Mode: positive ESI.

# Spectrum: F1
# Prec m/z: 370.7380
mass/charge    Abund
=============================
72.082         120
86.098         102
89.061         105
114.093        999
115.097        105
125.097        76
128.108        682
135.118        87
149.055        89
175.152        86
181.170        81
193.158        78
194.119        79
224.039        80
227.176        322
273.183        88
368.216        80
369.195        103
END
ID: Low-mass fragments fit 135.118 C10H15+, 89.061 C4H9O2+, 86.098 C5H12N+, 72.082 C4H10N+. Retention time: 3.6 min.

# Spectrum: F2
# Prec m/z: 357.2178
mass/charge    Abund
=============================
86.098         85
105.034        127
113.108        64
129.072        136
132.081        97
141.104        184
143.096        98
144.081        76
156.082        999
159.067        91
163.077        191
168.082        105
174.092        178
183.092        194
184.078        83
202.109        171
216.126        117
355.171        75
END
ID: Low-mass fragments fit 113.108 C6H13N2+, 86.098 C5H12N+. Retention time: 3.5 min.

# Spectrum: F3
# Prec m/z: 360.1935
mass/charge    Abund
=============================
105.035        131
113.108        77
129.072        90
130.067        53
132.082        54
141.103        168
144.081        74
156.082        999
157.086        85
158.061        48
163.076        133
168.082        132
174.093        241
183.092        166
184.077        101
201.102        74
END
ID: Best ion formula, uncertain: C19H26N3O4+. Retention time: 3.5 min.
Annotated peaks: 201.102 = C12H13N2O+; 184.077 = C12H10NO+; 183.092 = C12H11N2+; 174.093 = C11H12NO+; 168.082 = C12H10N+; 163.076 = C10H11O2+; 158.061 = C10H8NO+; 156.082 = C11H10N+; 144.081 = C10H10N+; 141.103 = C7H13N2O+; 132.082 = C9H10N+; 130.067 = C9H8N+; 129.072 = C10H9+; 113.108 = C6H13N2+; 105.035 = C7H5O+
Chance of each structure for C19H25N3O4 [M+H]+: CCC(C)C(NC(=O)C1Cc2c([nH]c3ccccc23)C(CO)N1)C(=O)O (in silico): 8%; CC(C)CC(NC(=O)C1Cc2c([nH]c3ccccc23)C(CO)N1)C(=O)O (in silico): 6%; other: 86%

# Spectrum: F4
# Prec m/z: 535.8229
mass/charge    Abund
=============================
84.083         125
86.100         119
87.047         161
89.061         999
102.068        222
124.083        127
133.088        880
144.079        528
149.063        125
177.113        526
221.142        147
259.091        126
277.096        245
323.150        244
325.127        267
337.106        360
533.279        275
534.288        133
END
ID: Low-mass fragments fit 89.061 C4H9O2+, 84.083 C5H10N+. Retention time: 4.0 min.

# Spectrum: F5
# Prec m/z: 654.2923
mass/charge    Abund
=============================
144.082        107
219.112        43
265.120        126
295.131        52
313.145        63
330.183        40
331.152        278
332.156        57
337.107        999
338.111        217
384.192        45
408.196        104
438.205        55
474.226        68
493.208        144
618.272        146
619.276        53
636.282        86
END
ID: Precursor loses 2 H2O to 618.272. Formula candidates: C35H44NO11+ (96% of fragment height); C33H45NNaO11+ (100% of fragment height). Retention time: 3.6 min.

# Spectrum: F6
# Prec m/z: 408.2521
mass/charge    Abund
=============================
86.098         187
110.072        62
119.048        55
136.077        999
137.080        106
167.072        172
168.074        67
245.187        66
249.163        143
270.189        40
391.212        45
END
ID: Tentatively Tyr-Leu-Ile, CCC(C)C(NC(=O)C(CC(C)C)NC(=O)C(N)Cc1ccc(O)cc1)C(=O)O or a related isomer (C21H33N3O5, [M+H]+). Retention time: 3.5 min.
Annotated peaks: 270.189 = C18H24NO+; 249.163 = C14H21N2O2+; 245.187 = C12H25N2O3+; 167.072 = C9H11O3+; 136.077 = C8H10NO+; 110.072 = C5H8N3+; 86.098 = C5H12N+
Chance of each structure for C21H33N3O5 [M+H]+: Tyr-Leu-Leu, CC(C)CC(NC(=O)C(CC(C)C)NC(=O)C(N)Cc1ccc(O)cc1)C(=O)O: 4%; Tyr-Leu-Ile, CCC(C)C(NC(=O)C(CC(C)C)NC(=O)C(N)Cc1ccc(O)cc1)C(=O)O: 4%; Neurotensin 11-13, CCC(C)C(NC(=O)C(N)Cc1ccc(O)cc1)C(=O)NC(CC(C)C)C(=O)O: 3%; Leu-Tyr-Ile, CCC(C)C(NC(=O)C(Cc1ccc(O)cc1)NC(=O)C(N)CC(C)C)C(=O)O: 3%; other: 86%

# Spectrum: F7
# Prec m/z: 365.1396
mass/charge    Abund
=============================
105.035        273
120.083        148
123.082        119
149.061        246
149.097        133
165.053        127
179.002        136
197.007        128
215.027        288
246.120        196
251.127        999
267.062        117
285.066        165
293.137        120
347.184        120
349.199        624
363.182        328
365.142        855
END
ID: Unknown. Retention time: 3.8 min.

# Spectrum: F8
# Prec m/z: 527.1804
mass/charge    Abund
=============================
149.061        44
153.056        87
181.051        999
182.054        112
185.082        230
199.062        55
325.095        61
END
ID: Tentatively COc1cc(C(=O)OCC2OC(Oc3cc(OC)c(OC)c(OC)c3)C(O)C(O)C2O)cc(OC)c1O or a related isomer (C24H30O13, [M+H]+). Likely class: Tannins. Retention time: 3.8 min.
Annotated peaks: 325.095 = C15H17O8+; 199.062 = C9H11O5+; 185.082 = C9H13O4+; 181.051 = C9H9O4+; 153.056 = C8H9O3+; 149.061 = C9H9O2+
Chance of each structure for C24H30O13 [M+H]+: COc1cc(C(=O)OCC2OC(Oc3cc(OC)c(OC)c(OC)c3)C(O)C(O)C2O)cc(OC)c1O: 12%; COc1cc(OC)c(OC2OC(COC(=O)c3cc(OC)c(O)c(OC)c3)C(O)C(O)C2O)c(OC)c1 (in silico): 4%; other: 84%

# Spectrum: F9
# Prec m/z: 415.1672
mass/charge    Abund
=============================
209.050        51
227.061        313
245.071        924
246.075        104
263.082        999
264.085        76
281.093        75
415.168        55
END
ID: Best ion formula, uncertain: C30H23O2+. May be an in-source fragment. Much of the strong signal is not assigned to this ion. Retention time: 3.5 min.

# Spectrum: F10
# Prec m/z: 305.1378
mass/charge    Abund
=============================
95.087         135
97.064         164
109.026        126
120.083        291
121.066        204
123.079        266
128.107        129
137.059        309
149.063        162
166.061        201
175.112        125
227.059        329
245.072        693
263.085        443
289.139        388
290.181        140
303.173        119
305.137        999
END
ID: Low-mass fragments fit 120.083 C8H10N+, 95.087 C7H11+. Retention time: 3.5 min.

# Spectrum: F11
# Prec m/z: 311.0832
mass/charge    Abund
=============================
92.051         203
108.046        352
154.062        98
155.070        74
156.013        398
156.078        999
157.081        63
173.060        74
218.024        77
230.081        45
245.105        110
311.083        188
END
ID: [M+H]+ of C12H14N4O4S, probably Sulfadimethoxine, COc1cc(NS(=O)(=O)c2ccc(N)cc2)nc(OC)n1. Retention time: 3.9 min.
Annotated peaks: 311.083 = precursor; 245.105 = C12H13N4O2+ (loss of H2O2S); 218.024 = C6H8N3O4S+ (*S(=O)(=O)Nc1cc(OC)nc(OC)n1); 156.078 = C6H10N3O2+ (*Nc1cc(OC)nc(OC)n1); 156.013 = C6H6NO2S+ (*S(=O)(=O)c1ccc(N)cc1); 154.062 = C6H8N3O2+ (*Nc1cc(OC)nc(OC)n1); 108.046 = C6H6NO+; 92.051 = C6H6N+ (*c1ccc(N)cc1)
Chance of each structure for C12H14N4O4S [M+H]+: Sulfadimethoxine, COc1cc(NS(=O)(=O)c2ccc(N)cc2)nc(OC)n1: 79%; sulphamoprine, COc1cc(OC)nc(NS(=O)(=O)c2ccc(N)cc2)n1: 9%; Sulfadoxine, COc1ncnc(NS(=O)(=O)c2ccc(N)cc2)c1OC: 5%; other: 7%

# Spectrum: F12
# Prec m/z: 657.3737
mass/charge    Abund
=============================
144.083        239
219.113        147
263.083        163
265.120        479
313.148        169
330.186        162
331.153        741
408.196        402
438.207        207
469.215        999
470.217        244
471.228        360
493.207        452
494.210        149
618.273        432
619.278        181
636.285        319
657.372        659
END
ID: Best ion formula, uncertain: C28H58NaO15+. Another ion of the same compound would help confirm this. Retention time: 3.5 min.

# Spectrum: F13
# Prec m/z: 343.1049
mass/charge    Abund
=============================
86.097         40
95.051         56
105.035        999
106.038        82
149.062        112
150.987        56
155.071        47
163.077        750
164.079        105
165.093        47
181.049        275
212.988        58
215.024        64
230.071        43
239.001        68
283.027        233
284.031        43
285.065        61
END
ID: Tentatively COc1cc(C(=O)OCC2OC(O)C(O)C(O)C2O)cc(OC)c1O or a related isomer (C15H20O10, [M+H-H2O]+). A better scan would help confirm this. Retention time: 3.8 min.
Annotated peaks: 285.065 = C12H13O8+ (loss of C3H6O); 181.049 = C9H9O4+; 165.093 = C10H13O2+; 163.077 = C10H11O2+; 155.071 = C8H11O3+; 150.987 = C3H3O7+; 149.062 = C9H9O2+; 105.035 = C7H5O+; 95.051 = C6H7O+
Chance of each structure for C15H20O10 [M+H-H2O]+: COc1cc(C(=O)OCC2OC(O)C(O)C(O)C2O)cc(OC)c1O: 24%; Benzoic acid + 1O, 2MeO, O-Hex, COc1cc(C(=O)OC2OC(CO)C(O)C(O)C2O)cc(OC)c1O: 7%; COc1cc(C(=O)OC2C(O)OC(CO)C(O)C2O)cc(OC)c1O: 4%; COc1cc(C(=O)OC2C(O)C(O)OC(CO)C2O)cc(OC)c1O (in silico): 3%; other: 62%

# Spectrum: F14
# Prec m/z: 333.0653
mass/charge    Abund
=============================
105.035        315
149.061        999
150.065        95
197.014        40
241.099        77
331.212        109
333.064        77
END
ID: [M+Na]+ of C12H14N4O4S, probably Sulfadimethoxine, COc1cc(NS(=O)(=O)c2ccc(N)cc2)nc(OC)n1. Another ion of the same compound would help confirm this. Retention time: 3.9 min.
Annotated peaks: 333.064 = precursor; 241.099 = C12H14N2NaO2+ (loss of N2O2S); 149.061 = C9H9O2+; 105.035 = C7H5O+

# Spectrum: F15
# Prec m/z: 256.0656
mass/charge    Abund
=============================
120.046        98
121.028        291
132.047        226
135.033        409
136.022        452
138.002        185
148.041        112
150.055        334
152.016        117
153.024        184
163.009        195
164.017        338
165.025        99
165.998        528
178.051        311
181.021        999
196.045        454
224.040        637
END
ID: Precursor loses CH4O to 224.040, C2H4O2 to 196.045. Formula candidates: C11H14NO4S+ (100% of fragment height). The first would be C11H13NO4S as [M+H]+. Assuming C11H14NO4S+: assigned ions: 224.040 C10H10NO3S+, 196.045 C9H10NO2S+, 178.051 C9H8NO3+, 165.998 C7H4NO2S+, 164.017 C8H6NOS+, 153.024 C4H9O4S+, 150.055 C8H8NO2+, 148.041 C8H6NO2+, 138.002 C6H4NOS+, 136.022 C7H6NS+, 132.047 C8H6NO+, 121.028 C7H5O2+, 120.046 C7H6NO+. Retention time: 3.9 min.

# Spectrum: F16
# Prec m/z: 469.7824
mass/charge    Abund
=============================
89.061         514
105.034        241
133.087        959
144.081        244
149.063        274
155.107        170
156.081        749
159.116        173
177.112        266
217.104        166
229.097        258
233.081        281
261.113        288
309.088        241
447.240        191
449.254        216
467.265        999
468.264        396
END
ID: Low-mass fragments fit 89.061 C4H9O2+. Retention time: 3.8 min.

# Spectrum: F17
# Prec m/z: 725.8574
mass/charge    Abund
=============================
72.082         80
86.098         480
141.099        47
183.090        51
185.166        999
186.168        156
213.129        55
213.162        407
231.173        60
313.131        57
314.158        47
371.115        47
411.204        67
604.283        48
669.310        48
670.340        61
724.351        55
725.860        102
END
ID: Low-mass fragments fit 86.098 C5H12N+, 72.082 C4H10N+. Retention time: 4.0 min.

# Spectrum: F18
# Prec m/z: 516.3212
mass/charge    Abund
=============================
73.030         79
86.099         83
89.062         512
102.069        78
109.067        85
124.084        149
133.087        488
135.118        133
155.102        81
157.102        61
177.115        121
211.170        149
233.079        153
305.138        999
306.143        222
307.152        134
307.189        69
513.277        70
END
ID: Best ion formula, uncertain: C26H46NO9+. A better scan would help confirm this. Retention time: 4.0 min.

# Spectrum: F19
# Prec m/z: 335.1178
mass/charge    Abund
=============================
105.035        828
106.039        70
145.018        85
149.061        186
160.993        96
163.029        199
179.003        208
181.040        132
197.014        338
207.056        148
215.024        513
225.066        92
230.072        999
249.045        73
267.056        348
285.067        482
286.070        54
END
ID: Reads as metal adduct ion. Retention time: 3.7 min.

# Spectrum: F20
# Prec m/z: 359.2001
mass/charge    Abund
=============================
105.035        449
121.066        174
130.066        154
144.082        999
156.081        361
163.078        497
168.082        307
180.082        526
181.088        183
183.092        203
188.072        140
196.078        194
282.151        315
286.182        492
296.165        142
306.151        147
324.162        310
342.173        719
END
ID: C20H27N2O4+; most likely C20H26N2O4 as [M+H]+. No structure assigned. Retention time: 3.8 min.
Annotated peaks: 342.173 = C20H24NO4+ (loss of NH3); 324.162 = C20H22NO3+ (loss of H2O + NH3); 306.151 = C20H20NO2+ (loss of 2 H2O + NH3); 296.165 = C19H22NO2+ (loss of CH5NO2); 286.182 = C18H24NO2+ (loss of C2H3NO2); 282.151 = C18H20NO2+ (loss of C2H7NO2); 196.078 = C13H10NO+; 188.072 = C11H10NO2+; 183.092 = C12H11N2+; 180.082 = C13H10N+; 168.082 = C12H10N+; 163.078 = C10H11O2+; 156.081 = C11H10N+; 144.082 = C10H10N+; 130.066 = C9H8N+; 121.066 = C8H9O+; 105.035 = C7H5O+
Chance of each structure for C20H26N2O4 [M+H]+: O=C(O)CCCCCCCC1NC(C(=O)O)Cc2c1[nH]c1ccccc21 (in silico): 15%; other: 85%

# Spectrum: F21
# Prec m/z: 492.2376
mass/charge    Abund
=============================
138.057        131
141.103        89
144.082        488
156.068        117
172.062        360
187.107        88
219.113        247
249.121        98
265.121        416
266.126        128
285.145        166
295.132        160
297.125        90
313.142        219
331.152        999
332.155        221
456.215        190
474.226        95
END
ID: C24H34N3O8+; most likely C24H33N3O8 as [M+H]+. No structure assigned. Retention time: 3.7 min.
Annotated peaks: 474.226 = C24H32N3O7+ (loss of H2O); 456.215 = C24H30N3O6+ (loss of 2 H2O); 331.152 = C14H23N2O7+; 313.142 = C14H21N2O6+; 297.125 = C17H17N2O3+; 285.145 = C13H21N2O5+; 265.121 = C13H17N2O4+; 219.113 = C12H15N2O2+; 172.062 = C7H10NO4+; 156.068 = C7H10NO3+; 144.082 = C10H10N+; 141.103 = C7H13N2O+; 138.057 = C7H8NO2+

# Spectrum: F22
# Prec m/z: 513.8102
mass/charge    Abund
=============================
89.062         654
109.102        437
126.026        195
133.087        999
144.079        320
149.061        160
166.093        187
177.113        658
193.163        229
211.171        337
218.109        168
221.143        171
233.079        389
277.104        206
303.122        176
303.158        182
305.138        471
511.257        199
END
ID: Low-mass fragments fit 109.102 C8H13+, 89.062 C4H9O2+. Retention time: 3.9 min.

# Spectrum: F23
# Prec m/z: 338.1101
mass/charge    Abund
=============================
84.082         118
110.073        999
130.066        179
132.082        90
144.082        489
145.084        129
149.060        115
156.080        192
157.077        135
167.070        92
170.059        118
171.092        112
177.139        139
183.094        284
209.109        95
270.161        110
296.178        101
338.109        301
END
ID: Low-mass fragments fit 132.082 C9H10N+, 130.066 C9H8N+, 84.082 C5H10N+. Retention time: 3.6 min.

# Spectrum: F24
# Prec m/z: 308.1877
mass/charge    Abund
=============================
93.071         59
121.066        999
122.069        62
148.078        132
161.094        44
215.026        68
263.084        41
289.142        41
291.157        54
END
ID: C17H26NO4+; most likely C17H25NO4 as [M+H]+. No structure assigned. A better scan would help confirm this. Retention time: 3.6 min.
Annotated peaks: 148.078 = C9H10NO+; 121.066 = C8H9O+; 93.071 = C7H9+
Chance of each structure for C17H25NO4 [M+H]+: O=C(O)CCCCCCCC(=O)NCCc1ccc(O)cc1 (in silico): 9%; Tyr-C8:0, CCCCCCCC(=O)NC(Cc1ccc(O)cc1)C(=O)O: 3%; other: 88%

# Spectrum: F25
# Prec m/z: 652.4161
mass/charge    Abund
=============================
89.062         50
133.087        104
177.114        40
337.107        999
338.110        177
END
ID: Best ion formula, uncertain: C28H62NO15+. Retention time: 3.5 min.

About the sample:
Organism or sample type: Homo sapiens
Instrument: maXis
Preparation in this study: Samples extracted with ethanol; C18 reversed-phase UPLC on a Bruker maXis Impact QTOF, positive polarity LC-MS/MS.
Sample: clinical group: healthy late preterm infant; method: C18 RP-UPLC maXis Impact positive mode; material: feces
